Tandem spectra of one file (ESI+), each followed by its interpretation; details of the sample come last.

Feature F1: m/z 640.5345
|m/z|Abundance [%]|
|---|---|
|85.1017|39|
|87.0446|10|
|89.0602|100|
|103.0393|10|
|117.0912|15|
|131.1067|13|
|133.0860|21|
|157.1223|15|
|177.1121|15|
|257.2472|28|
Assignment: C34H74NO9+; most likely C34H70O9 as [M+NH4]+. No structure assigned. Class: Organooxygen compounds. (p = 0.92). Observed at 5.9 min.
Chance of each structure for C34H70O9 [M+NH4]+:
- CCCCCCCCCCCCOCC(C)OCC(C)OCC(C)OCC(C)OCC(C)OCC(C)OCCOCCO: 0.10
- something else: 0.90
Peak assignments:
- 85.1017 = C6H13+
- 87.0446 = C4H7O2+
- 103.0393 = C4H7O3+
- 117.0912 = C6H13O2+
- 131.1067 = C7H15O2+
- 157.1223 = C9H17O2+
- 257.2472 = C16H33O2+

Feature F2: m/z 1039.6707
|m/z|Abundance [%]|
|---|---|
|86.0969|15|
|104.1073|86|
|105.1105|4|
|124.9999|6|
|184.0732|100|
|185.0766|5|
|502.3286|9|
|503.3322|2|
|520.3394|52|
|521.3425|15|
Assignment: Tentative composition C52H101N2O14P2+. Class: Glycerophospholipids. (p = 0.84). Observed at 5.1 min.
Peak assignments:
- 86.0969 = C5H12N+
- 104.1073 = C5H14NO+
- 124.9999 = C2H6O4P+
- 184.0732 = C5H15NO4P+
- 502.3286 = C26H49NO6P+

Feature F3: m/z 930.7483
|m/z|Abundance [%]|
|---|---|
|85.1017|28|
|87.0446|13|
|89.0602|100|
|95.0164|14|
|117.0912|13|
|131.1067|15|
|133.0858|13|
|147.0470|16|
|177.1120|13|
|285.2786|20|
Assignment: Tentative composition C49H104NO14+. (p = 0.81). Observed at 6.8 min.
Peak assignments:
- 85.1017 = C6H13+
- 87.0446 = C4H7O2+
- 117.0912 = C6H13O2+
- 131.1067 = C7H15O2+
- 285.2786 = C18H37O2+

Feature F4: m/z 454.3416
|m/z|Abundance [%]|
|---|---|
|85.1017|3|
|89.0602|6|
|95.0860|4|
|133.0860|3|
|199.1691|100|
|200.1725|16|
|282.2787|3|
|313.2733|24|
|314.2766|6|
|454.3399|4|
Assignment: Fragments with one fitting formula: 89.0602 C4H9O2+. Tentative formulas, best first: C28H44N3O2+ 0.16. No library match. Observed at 5.1 min.

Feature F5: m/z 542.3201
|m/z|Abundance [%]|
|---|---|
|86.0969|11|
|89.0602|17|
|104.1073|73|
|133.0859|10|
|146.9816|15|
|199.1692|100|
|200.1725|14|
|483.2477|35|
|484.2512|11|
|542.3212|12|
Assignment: C26H50NNaO7P+; most likely C26H50NO7P as [M+Na]+. No structure assigned. Another ion of the same compound would help confirm this. (p = 0.71). Observed at 5.1 min.
Peak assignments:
- 86.0969 = C5H12N+
- 104.1073 = C5H14NO+
- 146.9816 = C2H5NaO4P+
- 199.1692 = C12H23O2+
- 483.2477 = C23H41NaO7P+ (C3H9N lost)
- 542.3212 = C26H50NNaO7P+ (precursor)

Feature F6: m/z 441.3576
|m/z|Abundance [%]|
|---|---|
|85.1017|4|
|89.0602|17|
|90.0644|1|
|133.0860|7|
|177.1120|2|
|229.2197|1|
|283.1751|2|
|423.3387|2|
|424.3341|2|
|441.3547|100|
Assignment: Fragments with one fitting formula: 133.0860 C6H13O3+, 89.0602 C4H9O2+, 85.1017 C6H13+. No confident formula. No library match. Observed at 6.0 min.

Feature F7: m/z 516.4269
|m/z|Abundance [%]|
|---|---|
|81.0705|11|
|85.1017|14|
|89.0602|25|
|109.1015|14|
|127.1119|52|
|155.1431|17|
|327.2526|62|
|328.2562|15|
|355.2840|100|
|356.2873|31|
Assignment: C29H58NO6+; most likely C29H54O6 as [M+NH4]+. No structure assigned. Class: Glycerolipids. A better scan would help confirm this. (p = 0.86). Observed at 6.7 min.
Peak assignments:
- 81.0705 = C6H9+
- 85.1017 = C6H13+
- 109.1015 = C8H13+
- 127.1119 = C8H15O+
- 155.1431 = C10H19O+
- 327.2526 = C19H35O4+
- 355.2840 = C21H39O4+

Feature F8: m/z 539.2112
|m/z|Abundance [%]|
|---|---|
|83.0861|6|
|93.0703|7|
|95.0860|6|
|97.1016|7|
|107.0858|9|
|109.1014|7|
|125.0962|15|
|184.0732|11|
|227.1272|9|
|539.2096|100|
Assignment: Fragments with one fitting formula: 125.0962 C8H13O+, 109.1014 C8H13+, 107.0858 C8H11+, 97.1016 C7H13+, 95.0860 C7H11+, 93.0703 C7H9+, 83.0861 C6H11+. No confident formula. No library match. Observed at 4.5 min.

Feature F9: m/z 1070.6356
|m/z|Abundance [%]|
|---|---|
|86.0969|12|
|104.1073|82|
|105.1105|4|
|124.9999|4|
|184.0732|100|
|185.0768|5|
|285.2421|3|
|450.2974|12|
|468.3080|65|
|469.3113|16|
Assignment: Fragments with one fitting formula: 104.1073 C5H14NO+, 86.0969 C5H12N+. No confident formula. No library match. Observed at 4.9 min.

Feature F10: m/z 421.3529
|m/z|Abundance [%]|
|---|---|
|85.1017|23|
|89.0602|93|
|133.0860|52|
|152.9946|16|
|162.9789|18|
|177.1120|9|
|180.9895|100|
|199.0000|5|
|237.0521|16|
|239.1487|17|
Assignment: C23H49O6+; most likely C23H48O6 as [M+H]+. No structure assigned. Class: Organooxygen compounds. (p = 0.99). Observed at 5.6 min.
Chance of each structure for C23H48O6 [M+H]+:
- 2-[2-[2-[2-(2-tridecoxyethoxy)ethoxy]ethoxy]ethoxy]ethanol, CCCCCCCCCCCCCOCCOCCOCCOCCOCCO: 0.30
- something else: 0.70
Peak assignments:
- 85.1017 = C6H13+
- 239.1487 = C10H23O6+

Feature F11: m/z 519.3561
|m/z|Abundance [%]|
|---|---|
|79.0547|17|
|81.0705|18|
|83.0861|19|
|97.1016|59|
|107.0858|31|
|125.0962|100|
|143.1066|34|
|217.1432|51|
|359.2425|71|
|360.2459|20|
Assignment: Fragments with one fitting formula: 143.1066 C8H15O2+, 125.0962 C8H13O+, 107.0858 C8H11+, 97.1016 C7H13+, 83.0861 C6H11+, 81.0705 C6H9+, 79.0547 C6H7+. No confident formula. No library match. Observed at 4.6 min.

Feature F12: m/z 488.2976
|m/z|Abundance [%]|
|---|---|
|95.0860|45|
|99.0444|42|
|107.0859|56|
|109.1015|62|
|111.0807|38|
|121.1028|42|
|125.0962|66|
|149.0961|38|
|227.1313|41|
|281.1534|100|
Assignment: Fragments with one fitting formula: 149.0961 C10H13O+, 125.0962 C8H13O+, 111.0807 C7H11O+, 109.1015 C8H13+, 107.0859 C8H11+, 99.0444 C5H7O2+, 95.0860 C7H11+. No confident formula. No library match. Observed at 4.2 min.

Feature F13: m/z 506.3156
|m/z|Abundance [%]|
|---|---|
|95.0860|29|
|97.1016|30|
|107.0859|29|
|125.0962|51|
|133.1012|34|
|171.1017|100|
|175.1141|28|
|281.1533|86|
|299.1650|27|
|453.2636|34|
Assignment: Fragments with one fitting formula: 171.1017 C9H15O3+, 133.1012 C10H13+, 125.0962 C8H13O+, 107.0859 C8H11+, 97.1016 C7H13+, 95.0860 C7H11+. No confident formula. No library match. Observed at 3.8 min.

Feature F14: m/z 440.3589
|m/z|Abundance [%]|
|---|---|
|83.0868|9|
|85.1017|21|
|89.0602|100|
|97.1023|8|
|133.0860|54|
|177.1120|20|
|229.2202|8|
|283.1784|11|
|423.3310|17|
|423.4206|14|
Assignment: [M+NH4]+ of C22H46O7; a weak lead is CCCCCCCCCCOCCOCCOCCOCCOCCOCCO or something close to it. Class: Organooxygen compounds. (p = 0.51). Observed at 6.7 min.
Chance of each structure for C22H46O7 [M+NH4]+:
- CCCCCCCCCCOCCOCCOCCOCCOCCOCCO: 0.32
- CC(C)CCCCCCCOCCOCCOCCOCCOCCOCCO: 0.06
- something else: 0.62
Peak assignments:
- 85.1017 = C6H13+
- 89.0602 = C4H9O2+
- 97.1023 = C7H13+
- 133.0860 = C6H13O3+
- 177.1120 = C8H17O4+
- 423.3310 = C22H47O7+ (NH3 lost)

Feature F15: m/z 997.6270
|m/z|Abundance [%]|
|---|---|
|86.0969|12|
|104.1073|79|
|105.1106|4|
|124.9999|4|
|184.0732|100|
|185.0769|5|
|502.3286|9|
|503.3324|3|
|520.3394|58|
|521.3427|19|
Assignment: Fragments with one fitting formula: 104.1073 C5H14NO+, 86.0969 C5H12N+. No confident formula. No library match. Observed at 5.1 min.

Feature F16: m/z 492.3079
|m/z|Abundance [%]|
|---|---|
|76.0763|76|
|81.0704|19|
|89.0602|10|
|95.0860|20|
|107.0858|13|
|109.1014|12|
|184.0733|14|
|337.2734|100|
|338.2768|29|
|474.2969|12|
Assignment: Tentative formulas, best first: C24H47NO7P+ 0.88. If right, neutral C24H46NO7P, [M+H]+. Assuming C24H47NO7P+: fragments: 474.2969 C24H45NO6P+, 337.2734 C21H37O3+, 184.0733 C5H15NO4P+, 109.1014 C8H13+, 107.0858 C8H11+, 95.0860 C7H11+, 81.0704 C6H9+, 76.0763 C3H10NO+. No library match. Observed at 5.1 min.

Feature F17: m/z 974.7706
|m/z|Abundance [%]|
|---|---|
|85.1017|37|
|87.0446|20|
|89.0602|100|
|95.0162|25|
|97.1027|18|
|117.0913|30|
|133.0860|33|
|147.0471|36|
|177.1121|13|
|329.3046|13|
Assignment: Fragments with one fitting formula: 133.0860 C6H13O3+, 117.0913 C6H13O2+, 89.0602 C4H9O2+, 87.0446 C4H7O2+, 85.1017 C6H13+. No confident formula. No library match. Observed at 6.8 min.

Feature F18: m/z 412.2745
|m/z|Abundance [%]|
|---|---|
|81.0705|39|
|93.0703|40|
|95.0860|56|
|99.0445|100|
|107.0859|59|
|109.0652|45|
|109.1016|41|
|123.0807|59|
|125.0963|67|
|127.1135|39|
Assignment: Fragments with one fitting formula: 125.0963 C8H13O+, 123.0807 C8H11O+, 109.1016 C8H13+, 109.0652 C7H9O+, 107.0859 C8H11+, 99.0445 C5H7O2+, 95.0860 C7H11+, 93.0703 C7H9+, 81.0705 C6H9+. No confident formula. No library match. Observed at 4.0 min.

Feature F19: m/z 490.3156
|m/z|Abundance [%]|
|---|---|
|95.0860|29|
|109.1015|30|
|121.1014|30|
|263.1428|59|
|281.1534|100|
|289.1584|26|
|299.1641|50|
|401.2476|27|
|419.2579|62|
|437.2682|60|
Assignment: C28H44NO6+; most likely C28H40O6 as [M+NH4]+. No structure assigned. (p = 0.95). Observed at 4.4 min.
Chance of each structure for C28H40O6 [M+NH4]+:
- CC1CC(C(C)C2(O)CCC3C4C5OC5C5(O)CC=CC(=O)C5(C)C4CCC32C)OC(=O)C1C: 0.20
- Vamonolide, CC1CC(C(C)C2CCC3(O)C4C5OC5C5(O)CC=CC(=O)C5(C)C4CCC23C)OC(=O)C1C: 0.07
- CC(C1CC(C)(O)C(C)C(=O)O1)C1CCC2C3C4OC4C4(O)CC=CC(=O)C4(C)C3CCC12C: 0.03
- something else: 0.70
Peak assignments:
- 95.0860 = C7H11+
- 109.1015 = C8H13+
- 121.1014 = C9H13+
- 263.1428 = C19H19O+
- 299.1641 = C19H23O3+
- 401.2476 = C28H33O2+ (H11NO4 lost)
- 419.2579 = C28H35O3+ (H9NO3 lost)
- 437.2682 = C28H37O4+ (2 H2O + NH3 lost)

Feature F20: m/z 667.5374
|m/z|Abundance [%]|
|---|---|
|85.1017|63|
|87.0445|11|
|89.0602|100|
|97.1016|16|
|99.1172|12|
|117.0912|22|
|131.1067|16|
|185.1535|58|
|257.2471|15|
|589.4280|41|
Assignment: C36H75O10+; most likely C36H74O10 as [M+H]+. No structure assigned. Class: Organooxygen compounds. (p = 0.93). Observed at 6.1 min.
Chance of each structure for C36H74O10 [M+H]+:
- CCCCCCCCCCCCOCC(C)OCC(C)OCC(C)OCC(C)OCC(C)OCC(C)OCCOCCOCCO: 0.07
- CCCCCCCCCCCCOCCOCCOCCOCCOCCOCCOCCOCCOCCOCCCCCC: 0.04
- CCCCCCCCCCCCOCCOCCOCCOC(C)COC(C)COC(C)COC(C)COC(C)COC(C)CO: 0.04
- something else: 0.85
Peak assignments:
- 85.1017 = C6H13+
- 87.0445 = C4H7O2+
- 97.1016 = C7H13+
- 99.1172 = C7H15+
- 117.0912 = C6H13O2+
- 131.1067 = C7H15O2+
- 185.1535 = C11H21O2+
- 257.2471 = C16H33O2+

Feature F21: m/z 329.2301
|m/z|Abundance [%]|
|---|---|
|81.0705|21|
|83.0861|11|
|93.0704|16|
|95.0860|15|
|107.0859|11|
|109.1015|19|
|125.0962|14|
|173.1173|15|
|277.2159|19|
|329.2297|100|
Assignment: C16H34NaO5+; most likely C16H34O5 as [M+Na]+. No structure assigned. Another ion of the same compound would help confirm this. (p = 0.84). Observed at 4.8 min.
Peak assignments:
- 81.0705 = C6H9+
- 83.0861 = C6H11+
- 93.0704 = C7H9+
- 95.0860 = C7H11+
- 107.0859 = C8H11+
- 109.1015 = C8H13+
- 125.0962 = C8H13O+
- 173.1173 = C9H17O3+
- 329.2297 = C16H34NaO5+ (precursor)

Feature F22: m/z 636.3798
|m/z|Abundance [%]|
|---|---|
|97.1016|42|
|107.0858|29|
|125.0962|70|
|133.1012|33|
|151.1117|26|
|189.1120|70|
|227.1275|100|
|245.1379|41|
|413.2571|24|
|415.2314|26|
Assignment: Fragments with one fitting formula: 151.1117 C10H15O+, 133.1012 C10H13+, 125.0962 C8H13O+, 107.0858 C8H11+, 97.1016 C7H13+. No confident formula. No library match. Observed at 4.6 min.

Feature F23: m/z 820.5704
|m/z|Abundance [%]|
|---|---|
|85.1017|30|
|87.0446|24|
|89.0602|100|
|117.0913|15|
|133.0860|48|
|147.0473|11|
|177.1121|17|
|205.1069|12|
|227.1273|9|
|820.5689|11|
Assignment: Fragments with one fitting formula: 133.0860 C6H13O3+, 117.0913 C6H13O2+, 89.0602 C4H9O2+, 87.0446 C4H7O2+, 85.1017 C6H13+. No confident formula. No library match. Observed at 5.4 min.

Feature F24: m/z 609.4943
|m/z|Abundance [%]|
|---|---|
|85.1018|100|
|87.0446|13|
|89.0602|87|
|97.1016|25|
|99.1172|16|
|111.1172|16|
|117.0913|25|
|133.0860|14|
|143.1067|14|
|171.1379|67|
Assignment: Tentative composition C33H69O9+. Another ion of the same compound would help confirm this. (p = 0.61). Observed at 6.0 min.
Peak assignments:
- 85.1018 = C6H13+
- 87.0446 = C4H7O2+
- 97.1016 = C7H13+
- 99.1172 = C7H15+
- 111.1172 = C8H15+
- 117.0913 = C6H13O2+
- 143.1067 = C8H15O2+
- 171.1379 = C10H19O2+

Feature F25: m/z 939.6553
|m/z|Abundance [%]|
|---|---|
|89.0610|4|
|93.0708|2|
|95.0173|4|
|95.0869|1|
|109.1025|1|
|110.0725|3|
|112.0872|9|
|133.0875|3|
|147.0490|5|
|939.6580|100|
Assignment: Tentative composition C47H96NaO16+. Another ion of the same compound would help confirm this. Observed at 5.8 min.

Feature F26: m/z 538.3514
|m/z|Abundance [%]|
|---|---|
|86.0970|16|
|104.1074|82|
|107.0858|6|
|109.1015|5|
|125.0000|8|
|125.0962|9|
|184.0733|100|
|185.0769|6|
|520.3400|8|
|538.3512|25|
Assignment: Tentatively the lipid LPC 18:1;O (C26H52NO8P, [M+H]+). (p = 0.57). Observed at 4.5 min.
Peak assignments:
- 86.0970 = C5H12N+
- 104.1074 = C5H14NO+
- 107.0858 = C8H11+
- 109.1015 = C8H13+
- 125.0000 = C2H6O4P+
- 125.0962 = C8H13O+
- 184.0733 = C5H15NO4P+
- 520.3400 = C26H51NO7P+ (H2O lost)
- 538.3512 = C26H53NO8P+ (precursor)

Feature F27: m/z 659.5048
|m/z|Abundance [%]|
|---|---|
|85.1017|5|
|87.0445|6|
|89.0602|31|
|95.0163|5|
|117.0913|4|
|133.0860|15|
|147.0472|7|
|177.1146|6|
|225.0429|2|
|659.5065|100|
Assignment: [M+Na]+ of C35H72O9; a weak lead is CCCCCCCCCCCCCCCOCC(C)OCC(C)OCC(C)OCC(C)OCCOCCOCCOCCO or something close to it. Another ion of the same compound would help confirm this. (p = 0.51). Observed at 6.3 min.
Peak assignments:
- 85.1017 = C6H13+
- 87.0445 = C4H7O2+
- 117.0913 = C6H13O2+
- 659.5065 = C35H72NaO9+ (precursor)

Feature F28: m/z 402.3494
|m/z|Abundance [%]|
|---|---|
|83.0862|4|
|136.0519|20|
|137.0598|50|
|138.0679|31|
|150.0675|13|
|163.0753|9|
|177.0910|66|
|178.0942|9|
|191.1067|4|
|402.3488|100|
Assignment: Fragments with one fitting formula: 83.0862 C6H11+. Tentative formulas, best first: C23H49NO2P+ 0.09. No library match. Observed at 6.7 min.

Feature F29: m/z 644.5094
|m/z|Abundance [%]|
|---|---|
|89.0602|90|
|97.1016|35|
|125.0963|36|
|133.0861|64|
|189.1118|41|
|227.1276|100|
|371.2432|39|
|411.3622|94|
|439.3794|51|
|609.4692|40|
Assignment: Fragments with one fitting formula: 133.0861 C6H13O3+, 125.0963 C8H13O+, 97.1016 C7H13+, 89.0602 C4H9O2+. No confident formula. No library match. Observed at 6.8 min.

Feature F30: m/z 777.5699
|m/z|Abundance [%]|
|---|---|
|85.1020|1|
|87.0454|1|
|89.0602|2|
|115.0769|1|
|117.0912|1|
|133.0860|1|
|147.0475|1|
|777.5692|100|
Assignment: [M+Na]+ of C40H82O12; a weak lead is CCCCCCCCCCCCCCCCCCOCCOCCOCCOCCOCCOCCOCCOCCOCCOCCOCCO or something close to it. Class: Organooxygen compounds. Another ion of the same compound would help confirm this. (p = 0.52). Observed at 6.0 min.
Peak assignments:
- 85.1020 = C6H13+
- 89.0602 = C4H9O2+
- 117.0912 = C6H13O2+
- 133.0860 = C6H13O3+
- 777.5692 = C40H82NaO12+ (precursor)

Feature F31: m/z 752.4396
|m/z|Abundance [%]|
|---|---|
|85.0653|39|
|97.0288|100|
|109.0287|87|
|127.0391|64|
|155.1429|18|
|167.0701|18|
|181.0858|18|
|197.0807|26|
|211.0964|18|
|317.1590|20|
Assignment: Fragments with one fitting formula: 127.0391 C6H7O3+, 109.0287 C6H5O2+, 97.0288 C5H5O2+, 85.0653 C5H9O+. No confident formula. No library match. Observed at 5.6 min.

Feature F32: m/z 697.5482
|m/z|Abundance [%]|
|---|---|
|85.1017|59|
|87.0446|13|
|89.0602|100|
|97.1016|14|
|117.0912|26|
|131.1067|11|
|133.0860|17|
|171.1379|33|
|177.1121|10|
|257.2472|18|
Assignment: [M+H]+ of C37H76O11; a weak lead is CCCCCCCCCCCCCCCCCOCCOCCOCCOCCOCCOCCOCCOCCOCCOCCO or something close to it. Class: Organooxygen compounds. (p = 0.51). Observed at 5.9 min.
Peak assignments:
- 85.1017 = C6H13+
- 87.0446 = C4H7O2+
- 97.1016 = C7H13+
- 117.0912 = C6H13O2+
- 131.1067 = C7H15O2+
- 171.1379 = C10H19O2+
- 257.2472 = C16H33O2+

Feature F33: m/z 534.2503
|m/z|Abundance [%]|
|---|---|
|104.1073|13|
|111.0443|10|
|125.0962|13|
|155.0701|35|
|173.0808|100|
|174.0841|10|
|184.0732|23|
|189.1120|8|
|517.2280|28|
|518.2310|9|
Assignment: Fragments with one fitting formula: 125.0962 C8H13O+, 111.0443 C6H7O2+, 104.1073 C5H14NO+. No confident formula. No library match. Observed at 4.6 min.

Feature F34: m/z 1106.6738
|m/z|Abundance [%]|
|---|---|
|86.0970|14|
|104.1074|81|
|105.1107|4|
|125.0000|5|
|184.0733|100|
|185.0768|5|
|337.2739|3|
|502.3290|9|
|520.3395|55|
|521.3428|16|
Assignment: Fragments with one fitting formula: 104.1074 C5H14NO+, 86.0970 C5H12N+. No confident formula. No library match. Observed at 5.1 min.

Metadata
Source given for the study: environmental samples
Mass spectrometer: Q-Exactive
Preparation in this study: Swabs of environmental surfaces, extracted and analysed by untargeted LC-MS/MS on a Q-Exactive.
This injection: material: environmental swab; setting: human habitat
Title: MS Human Habitat Group 2
Repository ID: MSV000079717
